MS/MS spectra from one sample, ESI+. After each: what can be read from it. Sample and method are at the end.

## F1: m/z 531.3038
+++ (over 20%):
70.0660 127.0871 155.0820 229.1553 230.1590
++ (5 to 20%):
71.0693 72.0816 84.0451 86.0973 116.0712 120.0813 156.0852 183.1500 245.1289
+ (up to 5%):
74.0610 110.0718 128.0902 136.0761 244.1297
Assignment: Tentative composition C27H40N5O6+. The selected precursor is its M+1 isotope peak. RT 10.8 min.

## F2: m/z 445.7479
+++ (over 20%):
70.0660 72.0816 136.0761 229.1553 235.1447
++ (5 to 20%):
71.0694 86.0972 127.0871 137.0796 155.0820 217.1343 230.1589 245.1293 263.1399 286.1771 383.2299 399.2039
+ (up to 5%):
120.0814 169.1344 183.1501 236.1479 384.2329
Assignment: Fragments with one fitting formula: 155.0820 C7H11N2O2+, 136.0761 C8H10NO+, 127.0871 C6H11N2O+, 86.0972 C5H12N+. Often a marker: 136.0761 (tyrosine immonium); isomers are possible. No confident formula. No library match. RT 11.2 min.

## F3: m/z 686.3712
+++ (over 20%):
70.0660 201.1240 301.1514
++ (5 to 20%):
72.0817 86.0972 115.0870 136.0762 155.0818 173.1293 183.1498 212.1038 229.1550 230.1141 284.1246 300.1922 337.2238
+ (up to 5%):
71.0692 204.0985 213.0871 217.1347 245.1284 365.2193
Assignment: Fragments with one fitting formula: 173.1293 C8H17N2O2+, 155.0818 C7H11N2O2+, 136.0762 C8H10NO+, 115.0870 C5H11N2O+, 86.0972 C5H12N+. Often a marker: 86.0972 (leucine or isoleucine immonium); isomers are possible. No confident formula. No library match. RT 11.2 min.

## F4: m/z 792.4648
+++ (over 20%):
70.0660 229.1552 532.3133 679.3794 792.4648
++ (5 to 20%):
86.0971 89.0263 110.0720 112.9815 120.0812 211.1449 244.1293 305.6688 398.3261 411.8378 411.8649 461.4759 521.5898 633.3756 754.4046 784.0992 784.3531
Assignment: Ion C40H63N7NaO8+, likely [M+Na]+ of C40H63N7O8; structure open. Likely class: Polypeptides. Another ion of the same compound would help confirm this. RT 11.2 min.
Assigned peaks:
- m/z 70.0660 C4H8N+
- m/z 86.0971 C5H12N+
- m/z 110.0720 C5H8N3+
- m/z 120.0812 C8H10N+
- m/z 211.1449 C11H19N2O2+
- m/z 229.1552 C11H21N2O3+
- m/z 633.3756 C33H50N6NaO5+
- m/z 679.3794 C34H52N6NaO7+
- m/z 792.4648 precursor

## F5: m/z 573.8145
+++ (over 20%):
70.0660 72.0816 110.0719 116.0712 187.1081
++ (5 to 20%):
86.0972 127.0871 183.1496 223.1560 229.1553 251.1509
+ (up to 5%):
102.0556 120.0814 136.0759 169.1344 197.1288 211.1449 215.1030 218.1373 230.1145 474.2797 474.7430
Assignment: Fragments with one fitting formula: 127.0871 C6H11N2O+, 116.0712 C5H10NO2+, 110.0719 C5H8N3+, 86.0972 C5H12N+. Often a marker: 110.0719 (histidine immonium), 86.0972 (leucine or isoleucine immonium); isomers are possible. No confident formula. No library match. RT 11.4 min.

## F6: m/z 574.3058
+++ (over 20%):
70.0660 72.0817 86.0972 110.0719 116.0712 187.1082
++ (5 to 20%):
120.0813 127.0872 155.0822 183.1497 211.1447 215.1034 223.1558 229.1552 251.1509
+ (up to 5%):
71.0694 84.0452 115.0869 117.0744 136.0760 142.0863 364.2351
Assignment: Fragments with one fitting formula: 155.0822 C7H11N2O2+, 127.0872 C6H11N2O+, 120.0813 C8H10N+, 116.0712 C5H10NO2+, 110.0719 C5H8N3+, 86.0972 C5H12N+. Often a marker: 110.0719 (histidine immonium), 86.0972 (leucine or isoleucine immonium); isomers are possible. No confident formula. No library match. RT 11.4 min.

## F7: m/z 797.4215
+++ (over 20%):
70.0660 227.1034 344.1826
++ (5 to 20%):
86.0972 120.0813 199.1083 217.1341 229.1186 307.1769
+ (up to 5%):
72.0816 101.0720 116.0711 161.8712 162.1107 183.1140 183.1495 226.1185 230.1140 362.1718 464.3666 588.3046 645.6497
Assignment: Fragments with one fitting formula: 120.0813 C8H10N+, 86.0972 C5H12N+. No confident formula. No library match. RT 11.7 min.

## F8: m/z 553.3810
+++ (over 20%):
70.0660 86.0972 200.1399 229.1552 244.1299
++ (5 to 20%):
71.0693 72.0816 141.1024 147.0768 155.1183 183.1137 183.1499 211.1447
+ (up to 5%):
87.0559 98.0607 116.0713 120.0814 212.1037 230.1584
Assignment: Tentative composition C28H50N5O6+. The selected precursor is its M+1 isotope peak. RT 11.8 min.

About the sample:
Sample origin: Pseudomonas putida
MS platform: Q Exactive
Preparation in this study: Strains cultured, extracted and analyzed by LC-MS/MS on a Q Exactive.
Strain: PC2
Data set: Tiny Earth JGI strains Batch 1
